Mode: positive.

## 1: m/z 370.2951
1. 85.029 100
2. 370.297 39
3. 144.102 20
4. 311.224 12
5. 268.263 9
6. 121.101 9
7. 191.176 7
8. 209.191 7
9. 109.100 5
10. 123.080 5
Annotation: Tentatively the lipid CAR 14:1 (C21H40NO4, [M]+). Confidence 0.57. tR 5.8 min.
Peaks:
370.297 precursor
268.263 C17H34NO+
144.102 C7H14NO2+
123.080 C8H11O+
121.101 C9H13+
109.100 C8H13+
85.029 C4H5O2+

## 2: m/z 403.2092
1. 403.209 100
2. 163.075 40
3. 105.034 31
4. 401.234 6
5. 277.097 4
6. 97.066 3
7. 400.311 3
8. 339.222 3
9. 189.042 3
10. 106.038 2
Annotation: Unknown. tR 7.1 min.

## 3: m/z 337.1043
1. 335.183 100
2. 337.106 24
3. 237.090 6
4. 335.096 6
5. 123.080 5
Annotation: Composition C18H18NaO5+; not identified further. This ion alone may not settle the call. Much of the strong signal is not assigned to this ion. tR 4.3 min.

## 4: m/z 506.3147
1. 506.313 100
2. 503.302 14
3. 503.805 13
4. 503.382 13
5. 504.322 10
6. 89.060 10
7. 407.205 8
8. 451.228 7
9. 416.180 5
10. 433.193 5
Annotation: Fragments with one fitting formula: 89.060 C4H9O2+. Commonly read as 89.060 (polyethylene glycol unit), though other structures fit. tR 7.4 min.

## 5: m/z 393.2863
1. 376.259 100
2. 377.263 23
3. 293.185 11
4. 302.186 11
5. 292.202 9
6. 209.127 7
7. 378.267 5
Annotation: Tentatively CC(C)(C)C(=O)Nc1cc(NC(=O)C(C)(C)C)cc(NC(=O)C(C)(C)C)c1 (C21H33N3O3, [M+NH4]+). Class: Benzene and substituted derivatives. Confidence 0.67. tR 5.6 min.
Peaks:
376.259 C21H34N3O3+ (loss of NH3)
292.202 C16H26N3O2+
Ranked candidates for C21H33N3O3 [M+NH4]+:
CC(C)(C)C(=O)Nc1cc(NC(=O)C(C)(C)C)cc(NC(=O)C(C)(C)C)c1 (0.67)
N-[3,5-bis(2-methylbutanoylamino)phenyl]-2-methylbutanamide, CCC(C)C(=O)Nc1cc(NC(=O)C(C)CC)cc(NC(=O)C(C)CC)c1 (0.05)
none of these (0.28)

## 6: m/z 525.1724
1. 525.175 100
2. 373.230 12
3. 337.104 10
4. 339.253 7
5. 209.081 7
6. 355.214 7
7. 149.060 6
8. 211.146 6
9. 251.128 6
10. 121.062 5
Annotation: Composition C26H30NaO10+; not identified further. This ion alone may not settle the call. tR 6.2 min.

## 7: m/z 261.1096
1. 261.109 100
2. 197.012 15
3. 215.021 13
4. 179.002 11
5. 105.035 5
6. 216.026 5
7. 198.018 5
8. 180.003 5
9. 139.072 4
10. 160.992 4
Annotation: Composition C13H18NaO4+; not identified further. This ion alone may not settle the call. tR 4.6 min.

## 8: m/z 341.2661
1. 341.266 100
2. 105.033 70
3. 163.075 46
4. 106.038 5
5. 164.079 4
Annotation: Candidate ion formulas, none certain: C18H38NaO4+ 0.14. tR 6.9 min.

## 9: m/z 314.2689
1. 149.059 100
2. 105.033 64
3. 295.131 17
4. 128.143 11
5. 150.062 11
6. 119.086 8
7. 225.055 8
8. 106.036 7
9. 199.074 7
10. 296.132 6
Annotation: Tentative composition C18H36NO3+. tR 4.7 min.

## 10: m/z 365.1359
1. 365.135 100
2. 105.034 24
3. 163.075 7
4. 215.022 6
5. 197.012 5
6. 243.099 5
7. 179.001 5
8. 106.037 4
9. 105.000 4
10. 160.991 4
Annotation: Tentatively Di(propylene glycol) dibenzoate, CC(COCC(C)OC(=O)c1ccccc1)OC(=O)c1ccccc1 (C20H22O5, [M+Na]+). Class: Benzene and substituted derivatives. Confidence 0.55. tR 6.7 min.
Peaks:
365.135 precursor
243.099 C13H16NaO3+
163.075 C10H11O2+
105.034 C7H5O+
Ranked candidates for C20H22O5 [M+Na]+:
Di(propylene glycol) dibenzoate, CC(COCC(C)OC(=O)c1ccccc1)OC(=O)c1ccccc1 (0.55)
2-(2-benzoyloxypropoxy)propyl benzoate, CC(COC(=O)c1ccccc1)OCC(C)OC(=O)c1ccccc1 (0.16)
2-(1-benzoyloxypropan-2-yloxy)propyl benzoate, CC(COC(=O)c1ccccc1)OC(C)COC(=O)c1ccccc1 (0.07)
none of these (0.22)

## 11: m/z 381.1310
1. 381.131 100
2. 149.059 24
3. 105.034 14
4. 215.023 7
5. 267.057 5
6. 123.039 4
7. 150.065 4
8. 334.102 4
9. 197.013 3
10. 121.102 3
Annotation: [M+Na]+ of C20H22O6, probably Triethylene glycol dibenzoate, O=C(OCCOCCOCCOC(=O)c1ccccc1)c1ccccc1. Class: Benzene and substituted derivatives. Confidence 0.78. tR 6.0 min.
Peaks:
381.131 precursor
149.059 C9H9O2+
121.102 C9H13+
105.034 C7H5O+ benzoyl
Ranked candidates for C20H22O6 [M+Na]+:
Triethylene glycol dibenzoate, O=C(OCCOCCOCCOC(=O)c1ccccc1)c1ccccc1 (0.78)
none of these (0.22)

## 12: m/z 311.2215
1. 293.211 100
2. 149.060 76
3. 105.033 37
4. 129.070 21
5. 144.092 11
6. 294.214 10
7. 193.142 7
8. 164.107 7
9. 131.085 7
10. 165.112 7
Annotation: Likely formula C18H30O4 ([M+H]+, ion C18H31O4+). Confidence 0.82. tR 6.3 min.
Peaks:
293.211 C18H29O3+ (loss of H2O)
165.112 C7H17O4+
149.060 C9H9O2+
131.085 C10H11+
129.070 C10H9+
105.033 C7H5O+

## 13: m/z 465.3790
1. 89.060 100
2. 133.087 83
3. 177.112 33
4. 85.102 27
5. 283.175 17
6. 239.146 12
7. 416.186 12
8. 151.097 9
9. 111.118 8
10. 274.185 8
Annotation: Tentative composition C25H53O7+. The call may need more than this one scan. Confidence 0.61. tR 7.3 min.
Peaks:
283.175 C12H27O7+
151.097 C6H15O4+
111.118 C8H15+
85.102 C6H13+
Ranked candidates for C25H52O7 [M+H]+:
CCCCCCCCCCCCCOCCOCCOCCOCCOCCOCCO (0.29)
CC(C)CCCCCCCCCCOCCOCCOCCOCCOCCOCCO (0.04)
none of these (0.67)

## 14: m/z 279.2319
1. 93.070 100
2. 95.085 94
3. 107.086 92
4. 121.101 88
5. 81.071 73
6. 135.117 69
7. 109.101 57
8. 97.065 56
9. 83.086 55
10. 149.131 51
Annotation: Composition C18H31O2+; not identified further. Class: Fatty Acyls. Confidence 1.00. tR 7.1 min.
Peaks:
135.117 C10H15+
121.101 C9H13+
109.101 C8H13+
107.086 C8H11+
97.065 C6H9O+
95.085 C7H11+
93.070 C7H9+
83.086 C6H11+
81.071 C6H9+

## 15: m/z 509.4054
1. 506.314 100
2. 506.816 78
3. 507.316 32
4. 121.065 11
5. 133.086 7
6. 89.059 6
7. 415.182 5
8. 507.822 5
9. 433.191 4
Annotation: Composition C27H57O8+; not identified further. A better scan would help confirm this. Much of the strong signal is not assigned to this ion. tR 7.4 min.

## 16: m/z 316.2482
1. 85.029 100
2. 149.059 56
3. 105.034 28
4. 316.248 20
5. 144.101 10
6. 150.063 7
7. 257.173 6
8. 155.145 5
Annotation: Composition C17H34NO4+; not identified further. A better scan would help confirm this. Confidence 0.96. tR 4.8 min.
Peaks:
316.248 precursor
149.059 C9H9O2+
105.034 C7H5O+
85.029 C4H5O2+

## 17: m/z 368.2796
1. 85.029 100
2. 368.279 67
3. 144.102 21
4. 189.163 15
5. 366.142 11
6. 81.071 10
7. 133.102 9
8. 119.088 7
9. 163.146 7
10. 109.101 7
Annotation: Composition C21H38NO4+; not identified further. Class: Fatty Acyls. A better scan would help confirm this. Confidence 0.98. tR 5.4 min.
Peaks:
368.279 precursor
144.102 C7H14NO2+
133.102 C10H13+
109.101 C8H13+
85.029 C4H5O2+

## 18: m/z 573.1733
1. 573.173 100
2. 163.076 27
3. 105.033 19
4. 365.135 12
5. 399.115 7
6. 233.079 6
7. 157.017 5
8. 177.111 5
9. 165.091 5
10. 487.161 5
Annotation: Likely formula C30H30O10 ([M+Na]+, ion C30H30NaO10+). This ion alone may not settle the call. Confidence 0.79. tR 6.7 min.
Peaks:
573.173 precursor
487.161 C25H27O10+ (loss of C5H3Na)
233.079 C11H14NaO4+
177.111 C8H17O4+
165.091 C10H13O2+
163.076 C10H11O2+
105.033 C7H5O+

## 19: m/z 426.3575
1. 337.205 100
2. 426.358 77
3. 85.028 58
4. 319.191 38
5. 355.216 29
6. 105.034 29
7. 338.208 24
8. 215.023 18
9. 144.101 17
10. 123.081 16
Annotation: Tentative composition C25H48NO4+. A better scan would help confirm this. Much of the strong signal is not assigned to this ion. tR 6.8 min.

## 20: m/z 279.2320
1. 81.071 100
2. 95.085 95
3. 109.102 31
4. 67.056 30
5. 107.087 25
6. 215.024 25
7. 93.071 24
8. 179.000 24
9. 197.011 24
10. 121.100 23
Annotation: Composition C18H31O2+; not identified further. Class: Fatty Acyls. A better scan would help confirm this. Confidence 0.98. tR 6.5 min.
Peaks:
109.102 C8H13+
95.085 C7H11+
93.071 C7H9+
81.071 C6H9+

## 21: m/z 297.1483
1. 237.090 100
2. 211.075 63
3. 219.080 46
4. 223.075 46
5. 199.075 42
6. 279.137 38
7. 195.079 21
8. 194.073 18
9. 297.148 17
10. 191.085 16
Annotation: Likely formula C19H20O3 ([M+H]+, ion C19H21O3+). Confidence 0.87. tR 4.3 min.
Peaks:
297.148 precursor
279.137 C19H19O2+ (loss of H2O)
237.090 C16H13O2+ (loss of C3H8O)
223.075 C15H11O2+ (loss of C4H10O)
219.080 C16H11O+ (loss of C3H10O2)
211.075 C14H11O2+ (loss of C5H10O)
199.075 C13H11O2+ (loss of C6H10O)
194.073 C14H10O+•
191.085 C15H11+

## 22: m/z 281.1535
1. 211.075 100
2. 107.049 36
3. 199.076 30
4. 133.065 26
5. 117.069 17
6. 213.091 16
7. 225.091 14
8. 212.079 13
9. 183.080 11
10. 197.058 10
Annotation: Likely formula C19H20O2 ([M+H]+, ion C19H21O2+). Confidence 0.79. tR 5.1 min.
Peaks:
225.091 C15H13O2+ (loss of C4H8)
213.091 C14H13O2+ (loss of C5H8)
211.075 C14H11O2+ (loss of C5H10)
199.076 C13H11O2+ (loss of C6H10)
183.080 C13H11O+ (loss of C6H10O)
133.065 C9H9O+
117.069 C9H9+
107.049 C7H7O+
Ranked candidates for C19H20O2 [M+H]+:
Oc1ccc2cc1Oc1ccc(cc1)CCCC=CCC2 (0.46)
none of these (0.54)

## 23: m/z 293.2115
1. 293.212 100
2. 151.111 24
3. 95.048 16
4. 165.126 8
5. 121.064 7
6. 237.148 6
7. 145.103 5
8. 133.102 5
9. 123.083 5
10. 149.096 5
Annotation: Likely formula C18H28O3 ([M+H]+, ion C18H29O3+). Confidence 0.74. tR 6.2 min.
Peaks:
293.212 precursor
237.148 C14H21O3+ (loss of C4H8)
165.126 C11H17O+
151.111 C10H15O+
149.096 C10H13O+
133.102 C10H13+
121.064 C8H9O+
95.048 C6H7O+

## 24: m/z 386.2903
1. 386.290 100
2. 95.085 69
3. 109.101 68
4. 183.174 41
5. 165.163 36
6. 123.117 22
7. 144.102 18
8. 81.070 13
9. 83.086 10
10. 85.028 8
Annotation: Likely formula C21H39NO5 ([M+H]+, ion C21H40NO5+). Confidence 0.85. tR 5.2 min.
Peaks:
386.290 precursor
183.174 C12H23O+
165.163 C12H21+
144.102 C7H14NO2+
123.117 C9H15+
109.101 C8H13+
95.085 C7H11+
85.028 C4H5O2+
83.086 C6H11+
81.070 C6H9+

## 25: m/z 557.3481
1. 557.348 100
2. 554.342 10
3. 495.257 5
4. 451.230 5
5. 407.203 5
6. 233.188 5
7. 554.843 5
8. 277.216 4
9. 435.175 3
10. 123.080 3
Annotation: Fragments with one fitting formula: 123.080 C8H11O+. tR 7.6 min.

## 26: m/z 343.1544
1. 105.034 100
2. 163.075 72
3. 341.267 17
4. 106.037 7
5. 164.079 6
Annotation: [M+H]+ of C20H22O5; probably Di(propylene glycol) dibenzoate, CC(COCC(C)OC(=O)c1ccccc1)OC(=O)c1ccccc1 or a near isomer. Class: Benzene and substituted derivatives. Confidence 0.82. tR 6.9 min.
Peaks:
163.075 C10H11O2+
105.034 C7H5O+
Ranked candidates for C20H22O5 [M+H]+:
Di(propylene glycol) dibenzoate, CC(COCC(C)OC(=O)c1ccccc1)OC(=O)c1ccccc1 (0.30)
2-(2-benzoyloxypropoxy)propyl benzoate, CC(COC(=O)c1ccccc1)OCC(C)OC(=O)c1ccccc1 (0.11)
3-(3-benzoyloxypropoxy)propyl benzoate, O=C(OCCCOCCCOC(=O)c1ccccc1)c1ccccc1 (0.10)
2-(1-benzoyloxypropan-2-yloxy)propyl benzoate, CC(COC(=O)c1ccccc1)OC(C)COC(=O)c1ccccc1 (0.09)
none of these (0.40)

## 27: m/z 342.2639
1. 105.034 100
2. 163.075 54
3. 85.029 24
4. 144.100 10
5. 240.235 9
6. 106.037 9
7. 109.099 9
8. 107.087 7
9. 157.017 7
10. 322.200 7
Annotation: Tentatively the lipid CAR 12:1 (C19H36NO4, [M]+). A better scan would help confirm this. Confidence 0.59. tR 5.2 min.
Peaks:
163.075 C10H11O2+
105.034 C7H5O+
85.029 C4H5O2+

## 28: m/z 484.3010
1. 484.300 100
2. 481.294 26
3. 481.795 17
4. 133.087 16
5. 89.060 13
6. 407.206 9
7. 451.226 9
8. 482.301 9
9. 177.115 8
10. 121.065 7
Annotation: Fragments with one fitting formula: 121.065 C8H9O+, 89.060 C4H9O2+. Commonly read as 89.060 (polyethylene glycol unit), though other structures fit. tR 7.5 min.

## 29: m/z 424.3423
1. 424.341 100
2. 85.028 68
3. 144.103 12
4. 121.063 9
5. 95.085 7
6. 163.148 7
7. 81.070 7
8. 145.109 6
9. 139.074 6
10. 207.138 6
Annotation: Composition C25H46NO4+; not identified further. Class: Fatty Acyls. Confidence 1.00. tR 6.5 min.
Peaks:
424.341 precursor
207.138 C13H19O2+
163.148 C12H19+
144.103 C7H14NO2+
95.085 C7H11+
85.028 C4H5O2+
81.070 C6H9+

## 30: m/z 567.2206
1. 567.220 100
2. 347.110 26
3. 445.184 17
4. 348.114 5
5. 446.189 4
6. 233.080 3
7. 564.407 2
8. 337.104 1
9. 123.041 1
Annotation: Likely formula C29H36O10 ([M+Na]+, ion C29H36NaO10+). Confidence 0.81. tR 7.0 min.
Peaks:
567.220 precursor
445.184 C22H30NaO8+
347.110 C16H20NaO7+
337.104 C18H18NaO5+

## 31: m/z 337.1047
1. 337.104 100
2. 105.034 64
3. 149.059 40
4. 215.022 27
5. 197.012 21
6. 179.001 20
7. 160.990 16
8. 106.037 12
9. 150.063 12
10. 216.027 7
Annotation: [M+Na]+ of C18H18O5, probably Diethylene glycol dibenzoate, O=C(OCCOCCOC(=O)c1ccccc1)c1ccccc1. tR 5.9 min.

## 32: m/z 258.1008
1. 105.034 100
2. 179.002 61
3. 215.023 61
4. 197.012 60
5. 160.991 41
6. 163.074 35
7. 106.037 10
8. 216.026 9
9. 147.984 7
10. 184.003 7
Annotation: Likely calcium adduct ion: CaC10H20NO4+. Confidence 0.52. tR 4.6 min.

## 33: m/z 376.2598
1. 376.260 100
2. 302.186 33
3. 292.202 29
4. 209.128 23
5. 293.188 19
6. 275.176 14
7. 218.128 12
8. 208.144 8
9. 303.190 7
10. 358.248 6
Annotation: [M+H]+ of C21H33N3O3, probably CC(C)(C)C(=O)Nc1cc(NC(=O)C(C)(C)C)cc(NC(=O)C(C)(C)C)c1. Class: Benzene and substituted derivatives. Confidence 0.70. tR 5.5 min.
Peaks:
376.260 precursor
302.186 C17H24N3O2+ (loss of C4H10O)
293.188 C19H23N3+•
292.202 C16H26N3O2+ (loss of C5H8O)
275.176 C16H23N2O2+
218.128 C12H16N3O+
209.128 C11H17N2O2+
208.144 C11H18N3O+
Ranked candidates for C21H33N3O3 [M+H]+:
CC(C)(C)C(=O)Nc1cc(NC(=O)C(C)(C)C)cc(NC(=O)C(C)(C)C)c1 (0.70)
none of these (0.30)

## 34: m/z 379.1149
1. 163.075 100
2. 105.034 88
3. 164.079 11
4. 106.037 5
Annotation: Likely formula C20H20O6 ([M+Na]+, ion C20H20NaO6+). Class: Benzene and substituted derivatives. Confidence 0.81. tR 6.6 min.
Peaks:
163.075 C10H11O2+
105.034 C7H5O+
Ranked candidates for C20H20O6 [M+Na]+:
CC(COC(=O)C(C)OC(=O)c1ccccc1)OC(=O)c1ccccc1 (in silico) (0.06)
CC(COC(=O)c1ccccc1)OC(=O)C(C)OC(=O)c1ccccc1 (in silico) (0.04)
none of these (0.90)

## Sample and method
Organism: Homo sapiens
Mass spectrometer: maXis
Study design: Preterm infants born to mothers with or without a history of asthma were followed in the NICU. Stool (FS) and breast milk feed (BMS) samples were profiled by untargeted LC-MS/MS to compare metabolomes between maternal asthma and control groups over the first weeks of life.
Preparation in this study: Stool swabs extracted in 1:9 water:ethanol overnight at -20 C; milk extracted with methanol (1:4), resuspended in 1:1 methanol:water. C18 UHPLC, Bruker maXis HD qToF, positive mode MS/MS.
Sample: method: C18 RP-UHPLC, positive mode, Bruker maXis; material: infant stool; clinical group: preterm infant
Data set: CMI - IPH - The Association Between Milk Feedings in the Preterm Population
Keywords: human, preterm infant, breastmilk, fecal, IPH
